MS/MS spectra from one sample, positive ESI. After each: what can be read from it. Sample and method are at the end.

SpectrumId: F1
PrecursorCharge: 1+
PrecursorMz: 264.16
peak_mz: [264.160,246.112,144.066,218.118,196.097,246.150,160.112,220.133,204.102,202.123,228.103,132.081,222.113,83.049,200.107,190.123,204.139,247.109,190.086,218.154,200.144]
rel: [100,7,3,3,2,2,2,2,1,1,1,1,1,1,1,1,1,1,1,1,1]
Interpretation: Small ions: 160.112 C11H14N+, 144.066 C6H10NO3+, 132.081 C9H10N+, 83.049 C5H7O+. No confident formula. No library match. Eluted at 40 s.

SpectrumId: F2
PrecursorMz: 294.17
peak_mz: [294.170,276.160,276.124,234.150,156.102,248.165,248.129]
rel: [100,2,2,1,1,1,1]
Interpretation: Small ions: 156.102 C8H14NO2+. No confident formula. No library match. Eluted at 41 s.

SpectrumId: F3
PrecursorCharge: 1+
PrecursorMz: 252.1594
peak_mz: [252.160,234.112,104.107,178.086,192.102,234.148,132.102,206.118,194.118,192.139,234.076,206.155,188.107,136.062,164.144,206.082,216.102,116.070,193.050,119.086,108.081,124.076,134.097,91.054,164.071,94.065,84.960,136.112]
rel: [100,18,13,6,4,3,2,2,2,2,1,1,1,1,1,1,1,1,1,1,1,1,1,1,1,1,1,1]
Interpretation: Small ions: 132.102 C6H14NO2+, 104.107 C5H14NO+. No confident formula. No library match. Eluted at 41 s.

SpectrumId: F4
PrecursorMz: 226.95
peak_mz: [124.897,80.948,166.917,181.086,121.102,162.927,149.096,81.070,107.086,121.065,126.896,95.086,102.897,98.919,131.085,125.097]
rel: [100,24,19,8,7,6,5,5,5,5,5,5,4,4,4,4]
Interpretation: Likely inorganic or metal-containing ion. Confidence 0.80. Eluted at 37 s.

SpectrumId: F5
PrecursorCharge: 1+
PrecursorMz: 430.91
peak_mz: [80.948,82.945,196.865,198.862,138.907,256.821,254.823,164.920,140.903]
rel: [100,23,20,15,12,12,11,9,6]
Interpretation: Likely inorganic or metal-containing ion. Confidence 0.80. Eluted at 37 s.

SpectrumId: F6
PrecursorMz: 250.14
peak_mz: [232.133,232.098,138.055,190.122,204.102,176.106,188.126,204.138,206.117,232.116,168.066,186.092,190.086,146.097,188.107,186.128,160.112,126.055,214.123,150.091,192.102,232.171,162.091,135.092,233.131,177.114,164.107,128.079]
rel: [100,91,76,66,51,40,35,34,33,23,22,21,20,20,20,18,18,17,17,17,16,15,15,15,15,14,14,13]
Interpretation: Small ions: 126.055 C6H8NO2+. No confident formula. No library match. Eluted at 39 s.

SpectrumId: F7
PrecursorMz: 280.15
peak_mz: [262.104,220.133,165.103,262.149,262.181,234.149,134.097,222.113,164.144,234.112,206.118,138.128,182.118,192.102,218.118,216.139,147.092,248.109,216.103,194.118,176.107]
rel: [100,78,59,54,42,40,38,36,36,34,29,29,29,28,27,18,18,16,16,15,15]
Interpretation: Small ions: 165.103 C9H13N2O+, 164.144 C11H18N+, 147.092 C9H11N2+, 138.128 C9H16N+. No confident formula. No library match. Eluted at 41 s.

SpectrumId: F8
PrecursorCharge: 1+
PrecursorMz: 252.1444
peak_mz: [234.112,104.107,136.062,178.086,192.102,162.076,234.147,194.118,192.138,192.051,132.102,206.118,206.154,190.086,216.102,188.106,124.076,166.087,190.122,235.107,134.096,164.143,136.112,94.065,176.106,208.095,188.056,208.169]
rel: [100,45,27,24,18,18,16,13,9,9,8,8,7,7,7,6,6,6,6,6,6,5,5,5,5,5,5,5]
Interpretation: Small ions: 162.076 C6H12NO4+, 136.062 C5H6N5+, 132.102 C6H14NO2+, 104.107 C5H14NO+. No confident formula. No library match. Eluted at 39 s.

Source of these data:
Source given for the study: environmental samples
Mass spectrometer: Q Exactive
Sample: latitude and longitude as deposited: 34.85 N, 121.53 W; material: seawater dissolved organic matter; method: C18 reverse phase, positive ESI, Q Exactive; extract: PPL solid-phase extraction, methanol elution
Dataset: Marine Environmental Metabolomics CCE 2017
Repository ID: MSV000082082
